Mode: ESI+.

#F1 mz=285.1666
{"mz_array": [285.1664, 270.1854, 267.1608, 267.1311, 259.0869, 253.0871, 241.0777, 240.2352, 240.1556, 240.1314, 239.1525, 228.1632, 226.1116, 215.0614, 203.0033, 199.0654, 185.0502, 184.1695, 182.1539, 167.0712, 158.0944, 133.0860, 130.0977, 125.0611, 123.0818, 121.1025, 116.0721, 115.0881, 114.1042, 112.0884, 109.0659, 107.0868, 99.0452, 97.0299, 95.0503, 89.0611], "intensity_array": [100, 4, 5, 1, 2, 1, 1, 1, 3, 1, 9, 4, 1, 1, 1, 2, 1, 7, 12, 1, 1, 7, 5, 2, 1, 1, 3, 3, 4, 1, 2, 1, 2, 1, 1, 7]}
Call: By mass alone: 133.0860 C6H13O3+, 130.0977 C5H12N3O+. RT = 1.1 min

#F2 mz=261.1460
{"mz_array": [245.1212, 244.1546, 244.1176, 233.0690, 227.0911, 215.0591, 213.0866, 199.1160, 198.1123, 169.0852, 167.0813, 159.0916, 152.1067, 150.0583, 144.0808, 143.1069, 142.0499, 133.1053, 132.1019, 130.0499, 123.0805, 102.0555, 98.9758, 87.1001, 86.0969, 86.0606, 85.0483, 84.0449], "intensity_array": [2, 1, 18, 2, 2, 4, 2, 2, 20, 3, 3, 2, 2, 3, 2, 2, 3, 7, 81, 18, 2, 3, 2, 5, 100, 2, 2, 36], "ann": ["", "", "C11H18NO5+ (NH3 lost)", "", "", "", "", "", "C10H16NO3+ (CH5NO2 lost)", "", "", "", "", "", "", "", "", "", "C6H14NO2+ (C5H7NO3 lost)", "C5H8NO3+ (C6H13NO2 lost)", "", "", "", "", "C5H12N+ (C6H9NO5 lost)", "", "", "C4H6NO+ (C7H15NO4 lost)"]}
Call: [M+H]+ of C11H20N2O5; a weak lead is gamma-Glutamylleucine, CC(C)CC(NC(=O)CCC(N)C(=O)O)C(=O)O or something close to it. Confidence 0.66. RT = 1.2 min.
Candidates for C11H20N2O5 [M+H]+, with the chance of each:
  0.38 gamma-Glutamylleucine, CC(C)CC(NC(=O)CCC(N)C(=O)O)C(=O)O
  0.11 gamma-Glu-Ile, CCC(C)C(NC(=O)CCC(N)C(=O)O)C(=O)O
  0.03 2-[[(4S)-4-amino-4-carboxybutanoyl]amino]hexanoic acid, CCCCC(NC(=O)CCC(N)C(=O)O)C(=O)O
  0.48 something else

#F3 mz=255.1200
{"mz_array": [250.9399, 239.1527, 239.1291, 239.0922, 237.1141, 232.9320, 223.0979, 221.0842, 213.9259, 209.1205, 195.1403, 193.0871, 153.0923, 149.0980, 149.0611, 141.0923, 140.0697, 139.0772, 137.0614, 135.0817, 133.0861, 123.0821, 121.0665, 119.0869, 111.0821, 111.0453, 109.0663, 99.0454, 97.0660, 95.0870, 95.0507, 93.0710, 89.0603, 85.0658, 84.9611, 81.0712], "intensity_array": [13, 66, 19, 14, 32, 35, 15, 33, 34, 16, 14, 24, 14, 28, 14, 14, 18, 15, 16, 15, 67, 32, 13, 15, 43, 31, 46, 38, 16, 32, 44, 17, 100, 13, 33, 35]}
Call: By mass alone: 133.0861 C6H13O3+, 89.0603 C4H9O2+. RT = 1.2 min

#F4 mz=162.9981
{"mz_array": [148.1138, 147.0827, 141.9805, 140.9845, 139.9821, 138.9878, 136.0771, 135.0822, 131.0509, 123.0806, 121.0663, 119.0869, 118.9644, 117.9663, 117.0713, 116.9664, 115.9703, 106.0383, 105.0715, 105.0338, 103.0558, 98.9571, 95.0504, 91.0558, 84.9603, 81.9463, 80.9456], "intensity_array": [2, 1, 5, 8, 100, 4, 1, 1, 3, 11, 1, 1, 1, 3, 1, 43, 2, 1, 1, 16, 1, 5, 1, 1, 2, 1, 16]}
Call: Reads as inorganic or metal-containing ion. Confidence 0.80. RT = 1.3 min

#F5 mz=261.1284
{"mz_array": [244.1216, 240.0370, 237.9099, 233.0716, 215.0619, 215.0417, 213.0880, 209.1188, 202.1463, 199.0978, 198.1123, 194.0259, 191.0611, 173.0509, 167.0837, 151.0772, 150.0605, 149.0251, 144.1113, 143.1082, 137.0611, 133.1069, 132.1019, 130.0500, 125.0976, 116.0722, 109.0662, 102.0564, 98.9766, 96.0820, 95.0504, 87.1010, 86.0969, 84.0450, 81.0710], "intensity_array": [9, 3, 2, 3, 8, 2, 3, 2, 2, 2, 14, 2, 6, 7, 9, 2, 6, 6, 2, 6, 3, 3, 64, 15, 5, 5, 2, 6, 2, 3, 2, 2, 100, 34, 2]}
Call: By mass alone: 132.1019 C6H14NO2+, 130.0500 C5H8NO3+, 86.0969 C5H12N+, 84.0450 C4H6NO+. RT = 1.1 min

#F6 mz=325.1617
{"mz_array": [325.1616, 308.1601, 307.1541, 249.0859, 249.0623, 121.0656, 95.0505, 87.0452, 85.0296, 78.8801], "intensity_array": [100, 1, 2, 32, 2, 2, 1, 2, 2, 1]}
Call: Best ion formula, uncertain: C15H26NaO6+. A better scan would help confirm this. RT = 1.2 min

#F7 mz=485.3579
{"mz_array": [485.3575, 385.2725, 336.6606, 302.1955, 277.0641, 267.0987, 259.0507, 241.7689, 225.1133, 202.1089, 188.0733, 184.1693, 153.0787, 140.0696, 128.1080, 126.8320, 123.1183, 103.0960, 102.0917, 84.0819, 79.9217], "intensity_array": [97, 2, 2, 13, 2, 2, 2, 2, 2, 3, 4, 29, 2, 7, 3, 2, 7, 3, 100, 3, 2], "ann": ["C26H49N2O6+ (precursor)", "", "", "C15H28NO5+ (*OC(=O)CCC(=O)OC1CC(C)(C)N(CCO)C(C)(C)C1)", "", "", "", "", "", "", "", "C11H22NO+ (*C1CC(C)(C)N(CCO)C(C)(C)C1)", "", "", "", "", "", "", "C5H12NO+", "", ""]}
Call: Likely CC1(C)CC(OC(=O)CCC(=O)OC2CC(C)(C)N(CCO)C(C)(C)C2)CC(C)(C)N1CCO (C26H48N2O6, [M+H]+). Likely class: Piperidines. Confidence 0.71. RT = 1.1 min.
Candidates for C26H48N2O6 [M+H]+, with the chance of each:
  0.71 CC1(C)CC(OC(=O)CCC(=O)OC2CC(C)(C)N(CCO)C(C)(C)C2)CC(C)(C)N1CCO
  0.04 CCON1C(C)(C)CC(OC(=O)CCC(=O)OC2CC(C)(C)N(OCC)C(C)(C)C2)CC1(C)C
  0.25 something else

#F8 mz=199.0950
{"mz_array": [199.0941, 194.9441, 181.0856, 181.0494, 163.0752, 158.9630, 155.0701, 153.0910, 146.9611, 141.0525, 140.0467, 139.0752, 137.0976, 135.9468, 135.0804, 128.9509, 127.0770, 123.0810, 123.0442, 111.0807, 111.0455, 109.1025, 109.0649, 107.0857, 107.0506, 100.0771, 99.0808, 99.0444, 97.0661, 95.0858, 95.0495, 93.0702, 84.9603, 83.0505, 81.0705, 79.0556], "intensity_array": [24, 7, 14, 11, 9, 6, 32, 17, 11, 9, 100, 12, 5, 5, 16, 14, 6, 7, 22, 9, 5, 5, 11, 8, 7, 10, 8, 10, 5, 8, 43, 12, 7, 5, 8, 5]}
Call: Losses from the precursor: H2O to 181.0856, C2H4O2 to 139.0752. By mass alone: 123.0442 C7H7O2+, 111.0807 C7H11O+, 109.0649 C7H9O+, 107.0857 C8H11+, 99.0808 C6H11O+, 99.0444 C5H7O2+, 95.0858 C7H11+, 95.0495 C6H7O+, 93.0702 C7H9+. RT = 1.1 min

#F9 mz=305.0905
{"mz_array": [305.0903, 288.0012, 278.0658, 277.0637, 277.0312, 260.1540, 259.0487, 221.0344, 210.0977, 209.0936, 203.0238, 196.0845, 195.0779, 191.0857, 187.0990, 177.0688, 173.0943, 165.0690, 151.0410, 149.0138, 145.0981, 145.0511, 144.0821, 137.0607, 132.1029, 127.0407, 112.0254, 111.0208, 103.0405, 99.0819, 97.0053, 86.0975, 85.0297, 81.0711, 81.0346, 80.9819], "intensity_array": [18, 1, 2, 12, 5, 2, 10, 4, 2, 27, 4, 6, 53, 5, 12, 3, 3, 3, 2, 5, 4, 2, 3, 1, 2, 9, 2, 94, 6, 11, 100, 2, 5, 7, 2, 1], "ann": ["C9H23O7P2+ (precursor)", "", "", "", "", "", "C7H17O6P2+ (C2H6O lost)", "", "", "C8H18O4P+ (CH5O3P lost)", "C4H13O5P2+ (C5H10O2 lost)", "", "C7H16O4P+ (C2H7O3P lost)", "", "", "", "", "", "", "CH11O4P2+ (C8H12O3 lost)", "", "", "", "", "", "", "", "C2H8O3P+ (C7H15O4P lost)", "", "", "CH6O3P+", "", "", "", "", ""]}
Call: Best ion formula, uncertain: C9H23O7P2+. Confidence 0.65. RT = 1.1 min

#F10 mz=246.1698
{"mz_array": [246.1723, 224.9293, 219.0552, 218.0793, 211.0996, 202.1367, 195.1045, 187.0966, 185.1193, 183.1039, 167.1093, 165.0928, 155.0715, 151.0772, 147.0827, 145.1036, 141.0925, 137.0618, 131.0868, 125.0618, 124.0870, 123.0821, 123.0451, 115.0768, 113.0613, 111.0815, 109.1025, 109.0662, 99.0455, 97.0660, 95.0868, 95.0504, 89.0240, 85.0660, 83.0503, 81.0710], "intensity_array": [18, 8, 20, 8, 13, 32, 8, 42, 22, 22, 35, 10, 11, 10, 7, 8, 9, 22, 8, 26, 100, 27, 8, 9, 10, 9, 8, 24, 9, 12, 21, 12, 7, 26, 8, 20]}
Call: Best ion formula, uncertain: C12H24NO4+. RT = 1.2 min

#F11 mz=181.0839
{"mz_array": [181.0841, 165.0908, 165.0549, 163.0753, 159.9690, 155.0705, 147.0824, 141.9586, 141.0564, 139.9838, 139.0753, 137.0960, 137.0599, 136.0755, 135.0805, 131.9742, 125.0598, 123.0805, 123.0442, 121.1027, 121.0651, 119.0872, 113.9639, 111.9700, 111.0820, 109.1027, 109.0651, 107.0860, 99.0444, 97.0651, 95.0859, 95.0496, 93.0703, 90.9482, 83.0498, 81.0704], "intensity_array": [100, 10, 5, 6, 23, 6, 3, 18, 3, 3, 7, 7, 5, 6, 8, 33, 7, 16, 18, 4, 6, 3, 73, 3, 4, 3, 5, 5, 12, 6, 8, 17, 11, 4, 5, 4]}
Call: Composition C8H14NaO3+; not identified further. This ion alone may not settle the call. RT = 1.2 min

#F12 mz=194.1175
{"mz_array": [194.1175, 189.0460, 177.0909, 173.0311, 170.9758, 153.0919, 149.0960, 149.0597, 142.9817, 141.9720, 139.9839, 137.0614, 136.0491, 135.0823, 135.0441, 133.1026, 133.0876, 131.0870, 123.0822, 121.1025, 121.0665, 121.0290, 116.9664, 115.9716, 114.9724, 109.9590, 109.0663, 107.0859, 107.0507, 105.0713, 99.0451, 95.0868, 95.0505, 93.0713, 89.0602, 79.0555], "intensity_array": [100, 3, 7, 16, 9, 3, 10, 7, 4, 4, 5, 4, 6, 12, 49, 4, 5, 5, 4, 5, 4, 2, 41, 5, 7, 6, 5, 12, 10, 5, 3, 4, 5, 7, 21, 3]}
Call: Composition C11H16NO2+; not identified further. RT = 1.3 min

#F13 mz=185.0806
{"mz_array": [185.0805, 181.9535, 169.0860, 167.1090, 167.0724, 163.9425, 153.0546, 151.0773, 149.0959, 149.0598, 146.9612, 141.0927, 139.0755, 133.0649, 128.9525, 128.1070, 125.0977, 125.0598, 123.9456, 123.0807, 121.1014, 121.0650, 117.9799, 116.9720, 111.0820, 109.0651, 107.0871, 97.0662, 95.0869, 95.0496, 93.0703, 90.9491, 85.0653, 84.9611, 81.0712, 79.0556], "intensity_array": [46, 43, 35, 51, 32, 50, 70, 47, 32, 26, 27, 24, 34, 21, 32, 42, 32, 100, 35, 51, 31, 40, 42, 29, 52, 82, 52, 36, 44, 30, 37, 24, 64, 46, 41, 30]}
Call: Composition C9H13O4+; not identified further. A better scan would help confirm this. RT = 1.2 min

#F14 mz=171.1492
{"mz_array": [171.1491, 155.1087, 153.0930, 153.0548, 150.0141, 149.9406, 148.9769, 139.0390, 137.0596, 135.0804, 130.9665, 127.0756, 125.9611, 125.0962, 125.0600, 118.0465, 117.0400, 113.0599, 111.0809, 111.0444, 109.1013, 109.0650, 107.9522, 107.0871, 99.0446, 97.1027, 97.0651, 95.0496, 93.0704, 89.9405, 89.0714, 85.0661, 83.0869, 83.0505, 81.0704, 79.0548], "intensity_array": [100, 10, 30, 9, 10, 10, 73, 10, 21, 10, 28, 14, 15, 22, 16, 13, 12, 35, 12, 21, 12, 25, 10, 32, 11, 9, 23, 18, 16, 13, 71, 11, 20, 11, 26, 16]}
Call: Best ion formula, uncertain: C9H19N2O+. Much of the strong signal is not assigned to this ion. RT = 1.2 min

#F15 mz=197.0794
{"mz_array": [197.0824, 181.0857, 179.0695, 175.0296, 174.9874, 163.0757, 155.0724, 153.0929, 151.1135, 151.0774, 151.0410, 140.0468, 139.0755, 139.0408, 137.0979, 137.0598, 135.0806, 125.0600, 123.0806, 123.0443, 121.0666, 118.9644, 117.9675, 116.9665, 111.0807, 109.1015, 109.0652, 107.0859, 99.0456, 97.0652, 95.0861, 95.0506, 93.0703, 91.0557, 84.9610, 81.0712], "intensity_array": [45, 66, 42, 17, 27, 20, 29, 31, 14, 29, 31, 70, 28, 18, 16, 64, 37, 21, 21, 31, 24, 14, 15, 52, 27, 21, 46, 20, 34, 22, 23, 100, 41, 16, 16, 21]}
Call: Best ion formula, uncertain: C8H14NaO4+. A better scan would help confirm this. RT = 1.3 min

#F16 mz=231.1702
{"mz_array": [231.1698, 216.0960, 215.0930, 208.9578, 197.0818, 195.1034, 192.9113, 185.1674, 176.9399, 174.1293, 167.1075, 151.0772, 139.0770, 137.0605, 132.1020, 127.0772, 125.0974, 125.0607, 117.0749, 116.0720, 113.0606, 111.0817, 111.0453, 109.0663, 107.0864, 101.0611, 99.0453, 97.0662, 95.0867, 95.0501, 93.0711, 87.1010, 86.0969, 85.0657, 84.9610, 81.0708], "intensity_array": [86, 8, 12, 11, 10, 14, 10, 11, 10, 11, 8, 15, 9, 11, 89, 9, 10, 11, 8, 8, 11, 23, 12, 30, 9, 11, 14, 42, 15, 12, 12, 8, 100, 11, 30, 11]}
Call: Likely formula C11H22N2O3 ([M+H]+, ion C11H23N2O3+). RT = 1.1 min

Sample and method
Listed for the study as a whole: Homo sapiens, environmental samples
Mass spectrometer: Orbitrap (Q-Exactive)
Study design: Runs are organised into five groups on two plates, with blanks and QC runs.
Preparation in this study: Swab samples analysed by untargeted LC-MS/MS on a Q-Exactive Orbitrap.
Sample: material: swab
Accession: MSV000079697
